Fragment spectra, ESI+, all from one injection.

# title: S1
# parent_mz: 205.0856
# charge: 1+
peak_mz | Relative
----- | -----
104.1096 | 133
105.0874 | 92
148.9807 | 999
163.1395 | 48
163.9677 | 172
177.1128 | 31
Ion formula probably C12H13O3+. This scan alone may not settle the call. Much of the strong signal is not assigned to this ion. tR 31.4 min.

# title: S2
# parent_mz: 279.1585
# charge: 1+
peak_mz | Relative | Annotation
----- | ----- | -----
143.9607 | 37 | 
149.0234 | 999 | C8H5O3+
279.1553 | 33 | 
Likely formula C16H22O4 ([M+H]+, ion C16H23O4+). Likely class: Benzene and substituted derivatives. tR 30.7 min.
Structure candidates for C16H22O4 [M+H]+, most likely first: Diisobutyl phthalate, CC(C)COC(=O)c1ccccc1C(=O)OCC(C)C: 29% | Dibutyl phthalate, CCCCOC(=O)c1ccccc1C(=O)OCCCC: 7% | Octyl hydrogen phthalate, CCCCCCCCOC(=O)c1ccccc1C(=O)O: 7% | 2-Methyl butyl propyl phthalate, CCCOC(=O)c1ccccc1C(=O)OCC(C)CC: 3% | not listed: 54%

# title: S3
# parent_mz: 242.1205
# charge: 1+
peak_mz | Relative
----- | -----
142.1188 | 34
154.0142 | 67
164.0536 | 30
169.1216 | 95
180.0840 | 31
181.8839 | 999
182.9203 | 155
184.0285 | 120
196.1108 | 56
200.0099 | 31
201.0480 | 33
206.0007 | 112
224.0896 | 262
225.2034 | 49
Ion formula probably C12H20NO2S+. This scan alone may not settle the call. Much of the strong signal is not assigned to this ion. tR 31.4 min.

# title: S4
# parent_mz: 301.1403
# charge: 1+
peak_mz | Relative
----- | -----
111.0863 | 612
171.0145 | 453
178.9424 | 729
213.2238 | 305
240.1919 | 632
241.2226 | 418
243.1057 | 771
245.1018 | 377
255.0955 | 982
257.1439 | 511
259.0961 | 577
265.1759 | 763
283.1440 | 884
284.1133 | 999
Ion formula probably C16H22NaO4+. This scan alone may not settle the call. tR 30.7 min.

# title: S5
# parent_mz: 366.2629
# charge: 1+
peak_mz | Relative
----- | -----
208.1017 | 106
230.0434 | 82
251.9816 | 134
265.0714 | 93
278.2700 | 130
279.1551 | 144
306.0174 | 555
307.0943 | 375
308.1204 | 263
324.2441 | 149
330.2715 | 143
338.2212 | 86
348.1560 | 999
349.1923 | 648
Ion formula probably C21H36NO4+. Much of the strong signal is not assigned to this ion. tR 31.3 min.

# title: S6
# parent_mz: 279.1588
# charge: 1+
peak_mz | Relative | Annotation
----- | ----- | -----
149.0235 | 999 | C8H5O3+
279.1556 | 37 | 
Likely formula C16H22O4 ([M+H]+, ion C16H23O4+). Likely class: Benzene and substituted derivatives. tR 31.1 min.
Structure candidates for C16H22O4 [M+H]+, most likely first: Dibutyl phthalate, CCCCOC(=O)c1ccccc1C(=O)OCCCC: 27% | Diisobutyl phthalate, CC(C)COC(=O)c1ccccc1C(=O)OCC(C)C: 7% | Octyl hydrogen phthalate, CCCCCCCCOC(=O)c1ccccc1C(=O)O: 6% | not listed: 60%

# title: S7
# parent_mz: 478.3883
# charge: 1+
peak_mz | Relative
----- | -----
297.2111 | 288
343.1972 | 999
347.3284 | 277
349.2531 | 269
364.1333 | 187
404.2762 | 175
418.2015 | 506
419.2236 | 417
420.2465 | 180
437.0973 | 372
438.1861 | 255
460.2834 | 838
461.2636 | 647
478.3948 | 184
Ion formula probably C29H52NO4+. This scan alone may not settle the call. Much of the strong signal is not assigned to this ion. tR 31.3 min.

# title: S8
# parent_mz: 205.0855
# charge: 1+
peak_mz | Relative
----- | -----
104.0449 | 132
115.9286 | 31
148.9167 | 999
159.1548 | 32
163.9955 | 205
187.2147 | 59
Ion formula probably C12H13O3+. This scan alone may not settle the call. Much of the strong signal is not assigned to this ion. tR 30.9 min.

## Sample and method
Sample origin: Homo sapiens
Instrument: LTQ Velos ETD
Study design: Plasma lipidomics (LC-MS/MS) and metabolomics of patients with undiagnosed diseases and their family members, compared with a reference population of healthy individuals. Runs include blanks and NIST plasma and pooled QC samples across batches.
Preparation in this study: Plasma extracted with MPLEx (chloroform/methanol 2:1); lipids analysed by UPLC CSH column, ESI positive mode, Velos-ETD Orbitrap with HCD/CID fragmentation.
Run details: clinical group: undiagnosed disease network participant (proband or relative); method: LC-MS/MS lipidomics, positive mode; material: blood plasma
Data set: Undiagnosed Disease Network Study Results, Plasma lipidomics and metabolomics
